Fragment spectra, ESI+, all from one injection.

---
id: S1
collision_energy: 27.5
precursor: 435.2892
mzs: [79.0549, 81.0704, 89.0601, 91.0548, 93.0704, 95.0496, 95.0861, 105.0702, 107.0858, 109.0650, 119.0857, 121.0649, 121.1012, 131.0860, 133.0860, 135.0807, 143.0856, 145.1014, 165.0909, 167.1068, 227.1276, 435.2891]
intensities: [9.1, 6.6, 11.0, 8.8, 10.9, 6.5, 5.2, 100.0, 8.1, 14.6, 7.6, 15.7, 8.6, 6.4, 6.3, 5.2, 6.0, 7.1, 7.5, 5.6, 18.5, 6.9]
Ion C29H39O3+, likely [M+H]+ of C29H38O3; structure open.
Ranked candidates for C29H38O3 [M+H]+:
- 32% Oxogestone phenpropionate, CC(OC(=O)CCc1ccccc1)C1CCC2C3CCC4=CC(=O)CCC4C3CCC12C
- 68% other

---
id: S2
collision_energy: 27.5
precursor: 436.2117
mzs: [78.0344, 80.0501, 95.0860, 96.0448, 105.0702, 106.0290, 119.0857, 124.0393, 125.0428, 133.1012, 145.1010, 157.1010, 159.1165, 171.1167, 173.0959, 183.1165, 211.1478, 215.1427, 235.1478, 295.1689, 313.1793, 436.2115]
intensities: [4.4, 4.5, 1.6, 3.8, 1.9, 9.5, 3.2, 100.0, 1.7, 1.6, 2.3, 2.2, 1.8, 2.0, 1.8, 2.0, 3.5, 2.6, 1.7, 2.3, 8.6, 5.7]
Ion C26H30NO5+, likely [M+H]+ of C26H29NO5; structure open.

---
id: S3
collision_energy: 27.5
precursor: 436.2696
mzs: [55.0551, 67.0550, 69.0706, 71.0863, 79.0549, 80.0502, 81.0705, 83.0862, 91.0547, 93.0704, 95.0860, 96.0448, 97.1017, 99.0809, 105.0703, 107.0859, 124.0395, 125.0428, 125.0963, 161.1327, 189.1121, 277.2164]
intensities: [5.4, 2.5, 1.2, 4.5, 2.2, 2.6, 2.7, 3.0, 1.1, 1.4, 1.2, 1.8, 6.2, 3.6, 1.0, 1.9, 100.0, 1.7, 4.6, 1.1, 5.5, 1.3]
Low-mass fragments fit 124.0395 C6H6NO2+, 97.1017 C7H13+. Formula candidates: C24H38NO6+ (79% of fragment height). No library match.

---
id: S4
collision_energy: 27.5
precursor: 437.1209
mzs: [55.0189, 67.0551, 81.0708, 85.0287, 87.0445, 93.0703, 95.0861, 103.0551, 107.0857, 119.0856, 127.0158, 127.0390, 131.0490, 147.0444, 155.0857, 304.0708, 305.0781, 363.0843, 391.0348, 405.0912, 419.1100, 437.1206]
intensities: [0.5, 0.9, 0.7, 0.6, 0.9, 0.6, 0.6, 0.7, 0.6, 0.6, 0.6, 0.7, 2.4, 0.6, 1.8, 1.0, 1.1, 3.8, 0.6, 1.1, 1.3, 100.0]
Neutral losses: H2O to 419.1100, C5H8O4 to 305.0781. Low-mass fragments fit 155.0857 C12H11+, 127.0390 C6H7O3+, 93.0703 C7H9+, 87.0445 C4H7O2+, 85.0287 C4H5O2+. No confident formula. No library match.

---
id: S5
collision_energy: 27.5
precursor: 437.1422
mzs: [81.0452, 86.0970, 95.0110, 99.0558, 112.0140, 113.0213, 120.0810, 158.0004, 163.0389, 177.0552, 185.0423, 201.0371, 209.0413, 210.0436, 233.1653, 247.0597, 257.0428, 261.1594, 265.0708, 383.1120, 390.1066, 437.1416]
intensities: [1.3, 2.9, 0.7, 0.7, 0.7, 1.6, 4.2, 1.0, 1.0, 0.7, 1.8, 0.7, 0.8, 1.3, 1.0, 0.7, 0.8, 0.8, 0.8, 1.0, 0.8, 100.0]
Neutral losses: 3 H2O to 383.1120. Low-mass fragments fit 120.0810 C8H10N+, 99.0558 C4H7N2O+, 86.0970 C5H12N+, 81.0452 C4H5N2+. No confident formula. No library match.

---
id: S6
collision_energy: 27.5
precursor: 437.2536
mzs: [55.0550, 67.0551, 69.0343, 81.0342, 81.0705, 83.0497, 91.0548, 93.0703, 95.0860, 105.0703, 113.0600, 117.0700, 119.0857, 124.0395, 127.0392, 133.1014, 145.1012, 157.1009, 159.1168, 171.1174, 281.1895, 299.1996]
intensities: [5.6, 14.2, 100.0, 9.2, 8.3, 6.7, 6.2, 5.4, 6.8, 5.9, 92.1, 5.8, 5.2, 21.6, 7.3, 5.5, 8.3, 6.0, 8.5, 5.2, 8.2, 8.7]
Ion C24H37O7+, likely [M+H]+ of C24H36O7; structure open.
Ranked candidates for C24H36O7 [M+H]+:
- 21% 14,15-dihydroclerodin, CC(=O)OCC12C(OC(C)=O)CC(C)C(C)(C3CC4CCOC4O3)C1CCCC21CO1
- 79% other

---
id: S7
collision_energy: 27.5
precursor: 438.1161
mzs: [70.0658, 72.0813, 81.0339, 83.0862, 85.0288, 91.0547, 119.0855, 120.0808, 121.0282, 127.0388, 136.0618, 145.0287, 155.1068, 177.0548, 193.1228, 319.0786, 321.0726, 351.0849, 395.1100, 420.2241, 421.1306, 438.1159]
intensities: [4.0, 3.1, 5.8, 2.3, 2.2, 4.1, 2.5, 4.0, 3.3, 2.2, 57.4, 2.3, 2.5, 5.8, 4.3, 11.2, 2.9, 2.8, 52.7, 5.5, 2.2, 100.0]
Neutral losses: HNCO to 395.1100. Low-mass fragments fit 136.0618 C5H6N5+, 120.0808 C8H10N+, 91.0547 C7H7+, 81.0339 C5H5O+, 72.0813 C4H10N+. Formula candidates: C19H16N7O6+ (87% of fragment height). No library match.

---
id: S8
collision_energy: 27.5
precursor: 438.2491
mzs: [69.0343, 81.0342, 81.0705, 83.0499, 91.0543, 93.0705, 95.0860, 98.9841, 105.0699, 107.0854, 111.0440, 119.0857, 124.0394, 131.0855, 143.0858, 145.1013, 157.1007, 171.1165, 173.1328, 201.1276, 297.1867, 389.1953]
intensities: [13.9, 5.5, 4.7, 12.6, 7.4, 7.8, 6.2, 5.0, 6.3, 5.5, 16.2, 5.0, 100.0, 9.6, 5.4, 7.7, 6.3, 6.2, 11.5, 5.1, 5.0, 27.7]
Best ion formula, uncertain: C23H36NO7+.

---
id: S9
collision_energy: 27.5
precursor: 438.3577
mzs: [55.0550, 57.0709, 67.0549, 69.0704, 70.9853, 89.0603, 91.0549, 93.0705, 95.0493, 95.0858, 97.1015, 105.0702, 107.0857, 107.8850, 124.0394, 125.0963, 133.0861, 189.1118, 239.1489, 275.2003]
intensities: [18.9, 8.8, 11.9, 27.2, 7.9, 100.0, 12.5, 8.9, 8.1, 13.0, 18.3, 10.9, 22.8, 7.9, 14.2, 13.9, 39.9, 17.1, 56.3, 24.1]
Best ion formula, uncertain: C26H48NO4+.

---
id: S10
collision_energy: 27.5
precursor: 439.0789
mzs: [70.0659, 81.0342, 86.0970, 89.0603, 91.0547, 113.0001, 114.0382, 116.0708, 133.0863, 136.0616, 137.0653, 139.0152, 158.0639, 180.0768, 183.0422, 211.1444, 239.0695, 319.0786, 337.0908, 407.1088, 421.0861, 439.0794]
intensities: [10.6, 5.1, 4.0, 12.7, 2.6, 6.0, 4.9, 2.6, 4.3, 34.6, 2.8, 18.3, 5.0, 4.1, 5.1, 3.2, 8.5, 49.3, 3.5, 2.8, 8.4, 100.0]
Low-mass fragments fit 136.0616 C5H6N5+, 133.0863 C6H13O3+, 89.0603 C4H9O2+, 86.0970 C5H12N+, 81.0342 C5H5O+. No confident formula. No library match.

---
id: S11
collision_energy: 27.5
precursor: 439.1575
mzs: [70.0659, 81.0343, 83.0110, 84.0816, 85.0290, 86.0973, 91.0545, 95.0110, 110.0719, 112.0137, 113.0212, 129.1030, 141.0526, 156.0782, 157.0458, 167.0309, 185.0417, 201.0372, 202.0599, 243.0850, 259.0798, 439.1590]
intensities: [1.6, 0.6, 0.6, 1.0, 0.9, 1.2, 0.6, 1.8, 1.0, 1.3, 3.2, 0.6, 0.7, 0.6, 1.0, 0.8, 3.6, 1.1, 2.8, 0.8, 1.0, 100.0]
Low-mass fragments fit 129.1030 C6H13N2O+, 110.0719 C5H8N3+, 91.0545 C7H7+, 85.0290 C4H5O2+. No confident formula. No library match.

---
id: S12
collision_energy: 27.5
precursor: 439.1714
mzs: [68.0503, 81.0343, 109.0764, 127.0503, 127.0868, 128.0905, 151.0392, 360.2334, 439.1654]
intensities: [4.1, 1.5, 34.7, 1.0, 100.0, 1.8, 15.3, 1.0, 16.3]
Low-mass fragments fit 127.0868 C6H11N2O+, 109.0764 C6H9N2+. Formula candidates: C20H27N2O9+ (79% of fragment height). Top candidate: [M+H]+ of C20H26N2O9. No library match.

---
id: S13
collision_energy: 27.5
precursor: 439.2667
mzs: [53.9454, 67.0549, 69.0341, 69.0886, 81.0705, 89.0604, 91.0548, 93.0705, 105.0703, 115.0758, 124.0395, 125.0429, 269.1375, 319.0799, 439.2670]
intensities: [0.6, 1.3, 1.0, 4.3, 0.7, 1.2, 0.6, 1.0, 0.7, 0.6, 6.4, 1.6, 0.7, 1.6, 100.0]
Low-mass fragments fit 124.0395 C6H6NO2+, 105.0703 C8H9+, 93.0705 C7H9+, 81.0705 C6H9+, 69.0341 C4H5O+. No confident formula. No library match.

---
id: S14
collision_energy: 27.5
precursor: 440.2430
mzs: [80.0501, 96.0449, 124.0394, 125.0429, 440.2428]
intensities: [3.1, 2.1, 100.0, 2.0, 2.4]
Ion C26H34NO5+, likely [M+H]+ of C26H33NO5; structure open.
Ranked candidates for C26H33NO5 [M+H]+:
- 14% Scutebarbatine Z, CC1=CCCC2C(C)(CCC3=CC(=O)OC3)C(C)C(O)C(OC(=O)c3cccnc3)C12C
- 5% CC1=CCCC2C(C)(CCC3=CC(=O)OC3)C(C)C(OC(=O)c3cccnc3)C(O)C12C (in silico)
- 4% C=C1CCC2C(C=C(C)C(=O)C3(O)CC(C)C(O)C3C1OC(=O)c1cccnc1)C2(C)C
- 3% CC1=CCCC2C1(C)C(OC(=O)c1cccnc1)CC(C)(O)C2(C)CCC1=CC(=O)OC1 (in silico)
- 74% other

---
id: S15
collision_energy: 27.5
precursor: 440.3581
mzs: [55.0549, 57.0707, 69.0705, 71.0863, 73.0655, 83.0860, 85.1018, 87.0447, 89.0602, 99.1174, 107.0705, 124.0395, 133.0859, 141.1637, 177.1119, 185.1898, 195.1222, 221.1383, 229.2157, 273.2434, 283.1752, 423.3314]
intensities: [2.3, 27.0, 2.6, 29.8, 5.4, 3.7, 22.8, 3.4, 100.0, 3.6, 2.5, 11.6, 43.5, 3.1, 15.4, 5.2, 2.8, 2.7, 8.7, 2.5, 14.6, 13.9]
Neutral losses: NH3 to 423.3314. Tentatively CCCCCCCCCCOCCOCCOCCOCCOCCOCCO or a related isomer (C22H46O7, [M+NH4]+). Likely class: Organooxygen compounds.
Ranked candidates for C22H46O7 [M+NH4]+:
- 64% CCCCCCCCCCOCCOCCOCCOCCOCCOCCO
- 6% CC(C)CCCCCCCOCCOCCOCCOCCOCCOCCO
- 30% other

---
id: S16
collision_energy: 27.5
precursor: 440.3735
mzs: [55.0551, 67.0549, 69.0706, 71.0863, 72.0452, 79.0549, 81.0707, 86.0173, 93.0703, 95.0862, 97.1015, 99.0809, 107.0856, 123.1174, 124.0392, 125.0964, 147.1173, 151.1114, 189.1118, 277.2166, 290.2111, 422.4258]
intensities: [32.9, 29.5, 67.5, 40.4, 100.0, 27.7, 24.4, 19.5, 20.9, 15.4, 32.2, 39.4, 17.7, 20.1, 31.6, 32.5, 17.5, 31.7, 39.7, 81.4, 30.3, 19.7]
Best ion formula, uncertain: C26H50NO4+.

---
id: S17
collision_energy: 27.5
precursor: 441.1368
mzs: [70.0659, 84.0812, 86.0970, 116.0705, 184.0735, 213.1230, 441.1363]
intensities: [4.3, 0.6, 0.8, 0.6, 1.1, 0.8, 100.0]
Low-mass fragments fit 116.0705 C5H10NO2+, 86.0970 C5H12N+, 84.0812 C5H10N+. No confident formula. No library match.

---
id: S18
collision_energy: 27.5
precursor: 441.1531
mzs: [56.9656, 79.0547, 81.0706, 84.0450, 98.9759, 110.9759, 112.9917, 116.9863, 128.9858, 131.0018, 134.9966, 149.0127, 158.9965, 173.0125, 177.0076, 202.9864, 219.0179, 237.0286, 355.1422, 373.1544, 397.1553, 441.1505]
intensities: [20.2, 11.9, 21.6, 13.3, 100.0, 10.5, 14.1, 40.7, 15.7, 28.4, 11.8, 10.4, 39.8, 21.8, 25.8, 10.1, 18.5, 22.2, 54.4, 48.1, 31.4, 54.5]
Low-mass fragments fit 84.0450 C4H6NO+, 79.0547 C6H7+. No confident formula. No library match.

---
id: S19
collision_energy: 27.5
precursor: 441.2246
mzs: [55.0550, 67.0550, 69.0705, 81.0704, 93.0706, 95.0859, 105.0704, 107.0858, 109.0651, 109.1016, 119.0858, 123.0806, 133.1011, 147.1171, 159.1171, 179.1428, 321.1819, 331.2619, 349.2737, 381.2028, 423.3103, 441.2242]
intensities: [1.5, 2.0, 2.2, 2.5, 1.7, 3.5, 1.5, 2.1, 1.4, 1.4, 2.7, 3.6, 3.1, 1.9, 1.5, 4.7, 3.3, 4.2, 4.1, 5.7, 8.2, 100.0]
Neutral losses: C2H4O2 to 381.2028. Best ion formula, uncertain: C24H34NaO6+.

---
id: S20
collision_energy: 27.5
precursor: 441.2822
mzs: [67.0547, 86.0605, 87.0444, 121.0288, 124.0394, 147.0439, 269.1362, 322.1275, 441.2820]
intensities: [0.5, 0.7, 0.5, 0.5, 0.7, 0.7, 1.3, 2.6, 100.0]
Low-mass fragments fit 124.0394 C6H6NO2+, 87.0444 C4H7O2+, 86.0605 C4H8NO+, 67.0547 C5H7+. No confident formula. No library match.

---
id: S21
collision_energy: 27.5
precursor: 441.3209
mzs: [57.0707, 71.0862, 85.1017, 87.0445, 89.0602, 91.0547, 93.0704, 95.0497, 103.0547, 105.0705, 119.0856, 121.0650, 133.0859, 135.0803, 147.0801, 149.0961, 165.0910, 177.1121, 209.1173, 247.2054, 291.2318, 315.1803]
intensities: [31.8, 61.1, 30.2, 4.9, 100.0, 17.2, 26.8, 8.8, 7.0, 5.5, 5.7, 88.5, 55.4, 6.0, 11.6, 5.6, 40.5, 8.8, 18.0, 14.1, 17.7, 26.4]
Tentatively CCCCCCCCCc1ccc(OCCOCCOCCOCCOCCO)cc1 or a related isomer (C25H44O6, [M+H]+).
Ranked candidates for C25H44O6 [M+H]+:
- 28% CCCCCCCCCc1ccc(OCCOCCOCCOCCOCCO)cc1
- 14% CCCCCCC(C)(C)c1ccc(OCCOCCOCCOCCOCCO)cc1
- 58% other

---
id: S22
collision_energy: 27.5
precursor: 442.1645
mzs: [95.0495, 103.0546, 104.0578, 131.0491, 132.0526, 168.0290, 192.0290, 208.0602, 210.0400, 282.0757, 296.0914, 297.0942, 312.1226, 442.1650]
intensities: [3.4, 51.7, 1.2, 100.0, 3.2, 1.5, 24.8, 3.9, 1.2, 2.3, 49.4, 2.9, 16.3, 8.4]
Ion C27H24NO5+, likely [M+H]+ of C27H23NO5; structure open.
Ranked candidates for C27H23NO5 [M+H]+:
- 14% COc1ccc(C(C#N)=Cc2ccc(OC(=O)C=Cc3ccccc3)c(OC)c2)cc1OC
- 3% COc1ccc(C(=O)c2oc3ccc(NC(=O)C=Cc4ccccc4)cc3c2C)cc1OC
- 83% other

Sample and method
Organism listed for the study: Scutellaria barbata
Instrument: Q Exactive
Study: Reference metabolome of Scutellaria barbata, several tissues, redundant spectra removed
